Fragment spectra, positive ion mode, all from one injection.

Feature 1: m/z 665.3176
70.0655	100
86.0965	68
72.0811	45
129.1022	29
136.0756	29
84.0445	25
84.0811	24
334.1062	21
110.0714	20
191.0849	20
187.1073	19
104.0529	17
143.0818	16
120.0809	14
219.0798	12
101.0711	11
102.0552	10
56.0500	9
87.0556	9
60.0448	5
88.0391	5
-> Fragments with one fitting formula: 143.0818 C6H11N2O2+, 136.0756 C8H10NO+, 120.0809 C8H10N+, 110.0714 C5H8N3+, 102.0552 C4H8NO2+, 101.0711 C4H9N2O+, 87.0556 C3H7N2O+, 86.0965 C5H12N+, 84.0811 C5H10N+, 84.0445 C4H6NO+, 72.0811 C4H10N+, 70.0655 C4H8N+, 60.0448 C2H6NO+, 56.0500 C3H6N+. Commonly read as 136.0756 (tyrosine immonium), 110.0714 (histidine immonium), 86.0965 (leucine or isoleucine immonium), though other structures fit. RT 160 s.

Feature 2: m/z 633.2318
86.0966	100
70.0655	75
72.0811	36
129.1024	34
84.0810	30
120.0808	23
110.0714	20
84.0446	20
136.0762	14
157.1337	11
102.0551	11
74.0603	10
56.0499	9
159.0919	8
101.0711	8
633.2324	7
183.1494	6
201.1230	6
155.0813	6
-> Fragments with one fitting formula: 159.0919 C10H11N2+, 157.1337 C8H17N2O+, 136.0762 C8H10NO+, 120.0808 C8H10N+, 110.0714 C5H8N3+, 102.0551 C4H8NO2+, 101.0711 C4H9N2O+, 86.0966 C5H12N+, 84.0810 C5H10N+, 84.0446 C4H6NO+, 74.0603 C3H8NO+, 72.0811 C4H10N+, 70.0655 C4H8N+, 56.0499 C3H6N+. Commonly read as 120.0808 (phenylalanine immonium), 110.0714 (histidine immonium), 86.0966 (leucine or isoleucine immonium), though other structures fit. RT 196 s.

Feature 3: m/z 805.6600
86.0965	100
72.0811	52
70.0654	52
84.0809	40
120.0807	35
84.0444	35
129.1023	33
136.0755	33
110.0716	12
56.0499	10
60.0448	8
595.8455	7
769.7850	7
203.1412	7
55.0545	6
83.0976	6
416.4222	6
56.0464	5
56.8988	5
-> Fragments with one fitting formula: 120.0807 C8H10N+, 110.0716 C5H8N3+, 86.0965 C5H12N+, 84.0809 C5H10N+, 84.0444 C4H6NO+, 72.0811 C4H10N+, 70.0654 C4H8N+, 60.0448 C2H6NO+, 56.0499 C3H6N+, 55.0545 C4H7+. Commonly read as 120.0807 (phenylalanine immonium), 86.0965 (leucine or isoleucine immonium), 84.0809 (lysine or pipecolate immonium), though other structures fit. RT 322 s.

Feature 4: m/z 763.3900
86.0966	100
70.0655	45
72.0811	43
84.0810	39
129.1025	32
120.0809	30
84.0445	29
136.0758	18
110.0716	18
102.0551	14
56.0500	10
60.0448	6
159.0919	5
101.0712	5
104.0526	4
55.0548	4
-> Fragments with one fitting formula: 136.0758 C8H10NO+, 120.0809 C8H10N+, 110.0716 C5H8N3+, 102.0551 C4H8NO2+, 86.0966 C5H12N+, 84.0810 C5H10N+, 84.0445 C4H6NO+, 72.0811 C4H10N+, 70.0655 C4H8N+, 60.0448 C2H6NO+, 56.0500 C3H6N+. Commonly read as 136.0758 (tyrosine immonium), 120.0809 (phenylalanine immonium), 110.0716 (histidine immonium), though other structures fit. RT 272 s.

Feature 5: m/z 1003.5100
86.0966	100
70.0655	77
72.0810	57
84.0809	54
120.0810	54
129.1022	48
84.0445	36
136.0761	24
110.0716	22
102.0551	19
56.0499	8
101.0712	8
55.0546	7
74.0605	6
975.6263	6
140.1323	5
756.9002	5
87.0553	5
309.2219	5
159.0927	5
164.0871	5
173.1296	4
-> Fragments with one fitting formula: 136.0761 C8H10NO+, 120.0810 C8H10N+, 110.0716 C5H8N3+, 102.0551 C4H8NO2+, 101.0712 C4H9N2O+, 86.0966 C5H12N+, 84.0809 C5H10N+, 84.0445 C4H6NO+, 74.0605 C3H8NO+, 72.0810 C4H10N+, 70.0655 C4H8N+, 56.0499 C3H6N+, 55.0546 C4H7+. Commonly read as 136.0761 (tyrosine immonium), 120.0810 (phenylalanine immonium), 110.0716 (histidine immonium), though other structures fit. RT 264 s.

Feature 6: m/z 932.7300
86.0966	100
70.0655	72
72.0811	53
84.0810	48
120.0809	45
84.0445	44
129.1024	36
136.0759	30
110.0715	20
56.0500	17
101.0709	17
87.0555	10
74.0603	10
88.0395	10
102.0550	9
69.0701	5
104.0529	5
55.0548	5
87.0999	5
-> Fragments with one fitting formula: 136.0759 C8H10NO+, 120.0809 C8H10N+, 110.0715 C5H8N3+, 102.0550 C4H8NO2+, 101.0709 C4H9N2O+, 88.0395 C3H6NO2+, 87.0555 C3H7N2O+, 86.0966 C5H12N+, 84.0810 C5H10N+, 84.0445 C4H6NO+, 74.0603 C3H8NO+, 72.0811 C4H10N+, 70.0655 C4H8N+, 69.0701 C5H9+, 56.0500 C3H6N+. Commonly read as 136.0759 (tyrosine immonium), 120.0809 (phenylalanine immonium), 110.0715 (histidine immonium), though other structures fit. RT 281 s.

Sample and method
Sample origin: Mus musculus
Mass spectrometer: Q Exactive
This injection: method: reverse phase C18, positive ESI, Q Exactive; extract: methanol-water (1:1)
Title: ABX 3D Mouse Plates 1-16
Repository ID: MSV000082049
